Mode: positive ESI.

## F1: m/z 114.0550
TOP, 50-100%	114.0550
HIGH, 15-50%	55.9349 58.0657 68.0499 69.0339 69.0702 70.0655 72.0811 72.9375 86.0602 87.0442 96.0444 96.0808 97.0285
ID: Likely formula C5H7NO2 ([M+H]+, ion C5H8NO2+). Retention 539 s.

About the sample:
Source: Homo sapiens
Mass spectrometer: Q Exactive
Run details: material: human milk
